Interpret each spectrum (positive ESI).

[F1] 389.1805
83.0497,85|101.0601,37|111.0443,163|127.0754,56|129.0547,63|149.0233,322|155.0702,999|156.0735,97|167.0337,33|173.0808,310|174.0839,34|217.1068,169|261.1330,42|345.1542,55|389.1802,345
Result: [M+H]+ of C18H28O9; best candidate, uncertain: 1,4,7,14,17-pentaoxacyclotricosane-8,13,18,23-tetrone, O=C1CCCCC(=O)OCCOC(=O)CCCCC(=O)OCCOCCO1. Elutes at 364 s.
Structure candidates for C18H28O9 [M+H]+, most likely first: 65% 1,4,7,14,17-pentaoxacyclotricosane-8,13,18,23-tetrone, O=C1CCCCC(=O)OCCOC(=O)CCCCC(=O)OCCOCCO1; 35% not listed
Peak assignments: 389.1802 = C18H29O9+ (precursor); 345.1542 = C16H25O8+ (loss of C2H4O); 261.1330 = C12H21O6+ (loss of C6H8O3); 217.1068 = C10H17O5+ (loss of C8H12O4); 149.0233 = C8H5O3+; 129.0547 = C6H9O3+; 127.0754 = C7H11O2+; 111.0443 = C6H7O2+; 83.0497 = C5H7O+

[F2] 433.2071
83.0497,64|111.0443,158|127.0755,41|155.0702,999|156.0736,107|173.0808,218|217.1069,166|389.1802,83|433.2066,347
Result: [M+H]+ of C20H32O10; best candidate, uncertain: 1,4,7,14,17,20-hexaoxacyclohexacosane-8,13,21,26-tetrone, O=C1CCCCC(=O)OCCOCCOC(=O)CCCCC(=O)OCCOCCO1. Likely class: Carboxylic acids and derivatives. Elutes at 368 s.
Structure candidates for C20H32O10 [M+H]+, most likely first: 67% 1,4,7,14,17,20-hexaoxacyclohexacosane-8,13,21,26-tetrone, O=C1CCCCC(=O)OCCOCCOC(=O)CCCCC(=O)OCCOCCO1; 33% not listed
Peak assignments: 433.2066 = C20H33O10+ (precursor); 389.1802 = C18H29O9+ (loss of C2H4O); 217.1069 = C10H17O5+; 127.0755 = C7H11O2+; 111.0443 = C6H7O2+; 83.0497 = C5H7O+

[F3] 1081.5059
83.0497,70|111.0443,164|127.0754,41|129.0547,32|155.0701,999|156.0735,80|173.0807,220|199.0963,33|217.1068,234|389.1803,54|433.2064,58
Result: Ion formula probably C50H81O25+. Elutes at 359 s.
Peak assignments: 217.1068 = C10H17O5+; 127.0754 = C7H11O2+; 111.0443 = C6H7O2+; 83.0497 = C5H7O+

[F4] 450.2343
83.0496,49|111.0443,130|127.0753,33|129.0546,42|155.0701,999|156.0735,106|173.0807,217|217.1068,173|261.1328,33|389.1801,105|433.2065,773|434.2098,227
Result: Likely 1,4,7,14,17,20-hexaoxacyclohexacosane-8,13,21,26-tetrone, O=C1CCCCC(=O)OCCOCCOC(=O)CCCCC(=O)OCCOCCO1 (C20H32O10, [M+NH4]+). Elutes at 358 s.
Structure candidates for C20H32O10 [M+NH4]+, most likely first: 74% 1,4,7,14,17,20-hexaoxacyclohexacosane-8,13,21,26-tetrone, O=C1CCCCC(=O)OCCOCCOC(=O)CCCCC(=O)OCCOCCO1; 26% not listed
Peak assignments: 433.2065 = C20H33O10+ (loss of NH3); 389.1801 = C18H29O9+ (loss of C2H7NO); 217.1068 = C10H17O5+; 129.0546 = C6H9O3+; 111.0443 = C6H7O2+; 83.0496 = C5H7O+

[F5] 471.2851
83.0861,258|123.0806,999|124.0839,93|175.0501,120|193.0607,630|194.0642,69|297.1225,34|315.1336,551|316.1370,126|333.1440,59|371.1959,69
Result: Ion formula probably C27H39N2O5+. Elutes at 371 s.
Peak assignments: 371.1959 = C21H27N2O4+ (loss of C6H12O); 333.1440 = C17H21N2O5+ (loss of C10H18); 315.1336 = C17H19N2O4+ (loss of C10H20O); 193.0607 = C9H9N2O3+; 175.0501 = C9H7N2O2+; 123.0806 = C8H11O+; 83.0861 = C6H11+

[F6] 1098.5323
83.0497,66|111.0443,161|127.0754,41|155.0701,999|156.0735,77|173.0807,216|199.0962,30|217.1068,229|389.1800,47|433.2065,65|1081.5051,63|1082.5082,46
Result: Ion C50H84NO25+, likely [M+NH4]+ of C50H80O25; structure open. Elutes at 359 s.
Peak assignments: 1082.5082 = C49H80NO25+ (loss of CH4); 1081.5051 = C50H81O25+ (loss of NH3); 217.1068 = C10H17O5+; 127.0754 = C7H11O2+; 111.0443 = C6H7O2+; 83.0497 = C5H7O+

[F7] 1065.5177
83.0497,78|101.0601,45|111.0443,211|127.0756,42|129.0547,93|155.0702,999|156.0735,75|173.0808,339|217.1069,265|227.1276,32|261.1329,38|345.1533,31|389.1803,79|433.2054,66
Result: Ion formula probably C50H81O24+. A better scan would help confirm this. Elutes at 377 s.
Peak assignments: 217.1069 = C10H17O5+; 129.0547 = C6H9O3+; 127.0756 = C7H11O2+; 111.0443 = C6H7O2+; 101.0601 = C5H9O2+; 83.0497 = C5H7O+

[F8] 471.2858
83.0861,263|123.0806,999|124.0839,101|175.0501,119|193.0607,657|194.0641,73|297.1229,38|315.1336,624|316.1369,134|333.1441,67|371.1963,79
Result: Ion formula probably C27H39N2O5+. Elutes at 366 s.
Peak assignments: 371.1963 = C21H27N2O4+ (loss of C6H12O); 333.1441 = C17H21N2O5+ (loss of C10H18); 315.1336 = C17H19N2O4+ (loss of C10H20O); 193.0607 = C9H9N2O3+; 175.0501 = C9H7N2O2+; 123.0806 = C8H11O+; 83.0861 = C6H11+

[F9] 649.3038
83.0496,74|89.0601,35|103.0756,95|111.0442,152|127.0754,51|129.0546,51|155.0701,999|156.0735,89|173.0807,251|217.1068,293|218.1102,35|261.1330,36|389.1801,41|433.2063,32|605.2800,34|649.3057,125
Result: Ion formula probably C30H49O15+. Elutes at 355 s.
Structure candidates for C30H48O15 [M+H]+, most likely first: 22% O=C1CCCCC(=O)OCCOCCOC(=O)CCCCC(=O)OCCOCCOC(=O)CCCCC(=O)OCCOCCO1 (in silico); 78% not listed
Peak assignments: 649.3057 = C30H49O15+ (precursor); 389.1801 = C18H29O9+; 217.1068 = C10H17O5+; 129.0546 = C6H9O3+; 127.0754 = C7H11O2+; 111.0442 = C6H7O2+; 103.0756 = C5H11O2+; 83.0496 = C5H7O+

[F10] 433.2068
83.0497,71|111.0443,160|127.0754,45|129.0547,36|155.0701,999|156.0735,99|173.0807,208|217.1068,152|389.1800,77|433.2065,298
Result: [M+H]+ of C20H32O10; best candidate, uncertain: 1,4,7,14,17,20-hexaoxacyclohexacosane-8,13,21,26-tetrone, O=C1CCCCC(=O)OCCOCCOC(=O)CCCCC(=O)OCCOCCO1. Likely class: Carboxylic acids and derivatives. Elutes at 373 s.
Structure candidates for C20H32O10 [M+H]+, most likely first: 67% 1,4,7,14,17,20-hexaoxacyclohexacosane-8,13,21,26-tetrone, O=C1CCCCC(=O)OCCOCCOC(=O)CCCCC(=O)OCCOCCO1; 33% not listed
Peak assignments: 433.2065 = C20H33O10+ (precursor); 389.1800 = C18H29O9+ (loss of C2H4O); 217.1068 = C10H17O5+; 127.0754 = C7H11O2+; 111.0443 = C6H7O2+; 83.0497 = C5H7O+

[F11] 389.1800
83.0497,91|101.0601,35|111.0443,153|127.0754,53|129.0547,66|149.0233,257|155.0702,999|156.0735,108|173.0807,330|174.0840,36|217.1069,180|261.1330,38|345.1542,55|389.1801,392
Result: [M+H]+ of C18H28O9; best candidate, uncertain: 1,4,7,14,17-pentaoxacyclotricosane-8,13,18,23-tetrone, O=C1CCCCC(=O)OCCOC(=O)CCCCC(=O)OCCOCCO1. Elutes at 372 s.
Structure candidates for C18H28O9 [M+H]+, most likely first: 65% 1,4,7,14,17-pentaoxacyclotricosane-8,13,18,23-tetrone, O=C1CCCCC(=O)OCCOC(=O)CCCCC(=O)OCCOCCO1; 35% not listed
Peak assignments: 389.1801 = C18H29O9+ (precursor); 345.1542 = C16H25O8+ (loss of C2H4O); 217.1069 = C10H17O5+ (loss of C8H12O4); 149.0233 = C8H5O3+; 129.0547 = C6H9O3+; 127.0754 = C7H11O2+; 111.0443 = C6H7O2+; 83.0497 = C5H7O+

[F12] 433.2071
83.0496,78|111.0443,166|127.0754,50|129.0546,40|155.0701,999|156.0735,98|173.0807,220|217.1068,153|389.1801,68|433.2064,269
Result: [M+H]+ of C20H32O10; best candidate, uncertain: 1,4,7,14,17,20-hexaoxacyclohexacosane-8,13,21,26-tetrone, O=C1CCCCC(=O)OCCOCCOC(=O)CCCCC(=O)OCCOCCO1. Likely class: Carboxylic acids and derivatives. Elutes at 379 s.
Structure candidates for C20H32O10 [M+H]+, most likely first: 67% 1,4,7,14,17,20-hexaoxacyclohexacosane-8,13,21,26-tetrone, O=C1CCCCC(=O)OCCOCCOC(=O)CCCCC(=O)OCCOCCO1; 33% not listed
Peak assignments: 433.2064 = C20H33O10+ (precursor); 389.1801 = C18H29O9+ (loss of C2H4O); 217.1068 = C10H17O5+; 127.0754 = C7H11O2+; 111.0443 = C6H7O2+; 83.0496 = C5H7O+

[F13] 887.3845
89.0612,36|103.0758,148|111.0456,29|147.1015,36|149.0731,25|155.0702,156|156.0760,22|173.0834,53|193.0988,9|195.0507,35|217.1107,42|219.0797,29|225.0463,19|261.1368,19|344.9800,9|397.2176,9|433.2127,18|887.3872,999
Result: Ion C40H64NaO20+, likely [M+Na]+ of C40H64O20; structure open. Another ion of the same compound would help confirm this. Elutes at 353 s.
Peak assignments: 887.3872 = C40H64NaO20+ (precursor); 344.9800 = C4H9O18+; 261.1368 = C12H21O6+; 195.0507 = C6H11O7+; 147.1015 = C7H15O3+; 111.0456 = C6H7O2+; 103.0758 = C5H11O2+; 89.0612 = C4H9O2+

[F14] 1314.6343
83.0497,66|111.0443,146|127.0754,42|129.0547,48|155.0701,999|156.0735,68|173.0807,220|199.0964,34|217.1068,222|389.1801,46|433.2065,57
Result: Ion C60H100NO30+, likely [2M+NH4]+ of C30H48O15; structure open. Likely class: Carboxylic acids and derivatives. Another ion of the same compound would help confirm this. Elutes at 379 s.
Peak assignments: 217.1068 = C10H17O5+; 129.0547 = C6H9O3+; 127.0754 = C7H11O2+; 111.0443 = C6H7O2+; 83.0497 = C5H7O+

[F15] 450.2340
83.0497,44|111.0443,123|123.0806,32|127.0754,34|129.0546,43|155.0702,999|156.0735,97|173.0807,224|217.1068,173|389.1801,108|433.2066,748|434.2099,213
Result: Likely 1,4,7,14,17,20-hexaoxacyclohexacosane-8,13,21,26-tetrone, O=C1CCCCC(=O)OCCOCCOC(=O)CCCCC(=O)OCCOCCO1 (C20H32O10, [M+NH4]+). Elutes at 364 s.
Structure candidates for C20H32O10 [M+NH4]+, most likely first: 74% 1,4,7,14,17,20-hexaoxacyclohexacosane-8,13,21,26-tetrone, O=C1CCCCC(=O)OCCOCCOC(=O)CCCCC(=O)OCCOCCO1; 26% not listed
Peak assignments: 433.2066 = C20H33O10+ (loss of NH3); 389.1801 = C18H29O9+ (loss of C2H7NO); 217.1068 = C10H17O5+; 129.0546 = C6H9O3+; 111.0443 = C6H7O2+; 83.0497 = C5H7O+

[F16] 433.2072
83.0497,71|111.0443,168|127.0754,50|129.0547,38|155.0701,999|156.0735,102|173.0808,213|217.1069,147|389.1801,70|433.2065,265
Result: [M+H]+ of C20H32O10; best candidate, uncertain: 1,4,7,14,17,20-hexaoxacyclohexacosane-8,13,21,26-tetrone, O=C1CCCCC(=O)OCCOCCOC(=O)CCCCC(=O)OCCOCCO1. Likely class: Carboxylic acids and derivatives. Elutes at 362 s.
Structure candidates for C20H32O10 [M+H]+, most likely first: 67% 1,4,7,14,17,20-hexaoxacyclohexacosane-8,13,21,26-tetrone, O=C1CCCCC(=O)OCCOCCOC(=O)CCCCC(=O)OCCOCCO1; 33% not listed
Peak assignments: 433.2065 = C20H33O10+ (precursor); 389.1801 = C18H29O9+ (loss of C2H4O); 217.1069 = C10H17O5+; 127.0754 = C7H11O2+; 111.0443 = C6H7O2+; 83.0497 = C5H7O+

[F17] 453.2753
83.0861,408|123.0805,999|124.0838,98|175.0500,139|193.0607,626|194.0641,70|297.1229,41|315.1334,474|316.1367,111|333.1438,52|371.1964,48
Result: Ion formula probably C27H37N2O4+. Elutes at 366 s.
Peak assignments: 371.1964 = C21H27N2O4+ (loss of C6H10); 315.1334 = C17H19N2O4+ (loss of C10H18); 297.1229 = C17H17N2O3+ (loss of C10H20O); 193.0607 = C9H9N2O3+; 175.0500 = C9H7N2O2+; 123.0805 = C8H11O+; 83.0861 = C6H11+

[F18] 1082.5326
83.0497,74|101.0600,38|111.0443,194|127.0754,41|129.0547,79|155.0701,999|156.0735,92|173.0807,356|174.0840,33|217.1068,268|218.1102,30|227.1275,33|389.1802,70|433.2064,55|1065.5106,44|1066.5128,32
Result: Ion formula probably C50H84NO24+. Another ion of the same compound would help confirm this. Elutes at 369 s.
Peak assignments: 1065.5106 = C50H81O24+ (loss of NH3); 217.1068 = C10H17O5+; 129.0547 = C6H9O3+; 127.0754 = C7H11O2+; 111.0443 = C6H7O2+; 83.0497 = C5H7O+

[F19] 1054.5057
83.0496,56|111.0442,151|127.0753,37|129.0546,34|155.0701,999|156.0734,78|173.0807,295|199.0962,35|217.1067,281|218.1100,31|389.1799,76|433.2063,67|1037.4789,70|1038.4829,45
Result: Ion formula probably C48H80NO24+. Elutes at 354 s.
Peak assignments: 1038.4829 = C47H76NO24+ (loss of CH4); 1037.4789 = C48H77O24+ (loss of NH3); 217.1067 = C10H17O5+; 111.0442 = C6H7O2+; 83.0496 = C5H7O+

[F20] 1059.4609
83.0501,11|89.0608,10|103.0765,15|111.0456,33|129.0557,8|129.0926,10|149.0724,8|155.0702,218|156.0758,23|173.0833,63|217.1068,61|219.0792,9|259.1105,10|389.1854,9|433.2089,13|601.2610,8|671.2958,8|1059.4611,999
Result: Ion C48H76NaO24+, likely [M+Na]+ of C48H76O24; structure open. Another ion of the same compound would help confirm this. Elutes at 361 s.
Peak assignments: 1059.4611 = C48H76NaO24+ (precursor); 129.0926 = C7H13O2+; 111.0456 = C6H7O2+; 103.0765 = C5H11O2+; 89.0608 = C4H9O2+; 83.0501 = C5H7O+

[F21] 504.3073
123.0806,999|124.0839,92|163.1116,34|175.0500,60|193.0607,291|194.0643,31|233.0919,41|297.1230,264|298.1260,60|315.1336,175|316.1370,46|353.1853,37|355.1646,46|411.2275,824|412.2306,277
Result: Ion C27H42N3O6+, likely [M+NH4]+ of C27H38N2O6; structure open. Elutes at 365 s.
Peak assignments: 411.2275 = C24H31N2O4+ (loss of C3H11NO2); 315.1336 = C17H19N2O4+ (loss of C10H23NO2); 233.0919 = C12H13N2O3+; 193.0607 = C9H9N2O3+; 175.0500 = C9H7N2O2+; 123.0806 = C8H11O+

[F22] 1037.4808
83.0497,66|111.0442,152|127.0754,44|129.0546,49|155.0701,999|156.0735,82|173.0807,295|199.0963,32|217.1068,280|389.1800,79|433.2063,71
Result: Ion formula probably C48H77O24+. Elutes at 359 s.
Peak assignments: 217.1068 = C10H17O5+; 129.0546 = C6H9O3+; 127.0754 = C7H11O2+; 111.0442 = C6H7O2+; 83.0497 = C5H7O+

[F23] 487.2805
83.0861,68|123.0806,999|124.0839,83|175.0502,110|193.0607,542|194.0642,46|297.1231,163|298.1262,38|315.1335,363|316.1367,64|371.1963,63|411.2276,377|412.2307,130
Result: Ion formula probably C25H44O7P+. Another ion of the same compound would help confirm this. Elutes at 369 s.
Peak assignments: 411.2276 = C22H36O5P+ (loss of C3H8O2); 371.1963 = C19H32O5P+ (loss of C6H12O2); 315.1335 = C15H24O5P+ (loss of C10H20O2); 297.1231 = C15H22O4P+ (loss of C10H22O3); 193.0607 = C7H14O4P+; 123.0806 = C8H11O+; 83.0861 = C6H11+

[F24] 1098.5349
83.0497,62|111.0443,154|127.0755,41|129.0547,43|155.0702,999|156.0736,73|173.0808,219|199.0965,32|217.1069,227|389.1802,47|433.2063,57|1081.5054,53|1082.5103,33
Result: Ion C50H84NO25+, likely [M+NH4]+ of C50H80O25; structure open. Elutes at 365 s.
Peak assignments: 1081.5054 = C50H81O25+ (loss of NH3); 217.1069 = C10H17O5+; 129.0547 = C6H9O3+; 127.0755 = C7H11O2+; 111.0443 = C6H7O2+; 83.0497 = C5H7O+

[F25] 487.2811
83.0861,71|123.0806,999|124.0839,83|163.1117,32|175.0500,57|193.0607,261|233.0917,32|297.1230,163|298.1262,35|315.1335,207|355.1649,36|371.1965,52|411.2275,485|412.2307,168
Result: Ion formula probably C25H44O7P+. Another ion of the same compound would help confirm this. Elutes at 363 s.
Peak assignments: 411.2275 = C22H36O5P+ (loss of C3H8O2); 371.1965 = C19H32O5P+ (loss of C6H12O2); 315.1335 = C15H24O5P+ (loss of C10H20O2); 297.1230 = C15H22O4P+ (loss of C10H22O3); 193.0607 = C7H14O4P+; 123.0806 = C8H11O+; 83.0861 = C6H11+

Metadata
Organism: Homo sapiens
Acquired on: Q Exactive
Study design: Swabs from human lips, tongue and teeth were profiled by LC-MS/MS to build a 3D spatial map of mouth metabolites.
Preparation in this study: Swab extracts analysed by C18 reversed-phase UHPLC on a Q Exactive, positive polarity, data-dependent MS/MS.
Material: mouth swab
Method: C18 RP-UHPLC, Q Exactive, positive mode
Project: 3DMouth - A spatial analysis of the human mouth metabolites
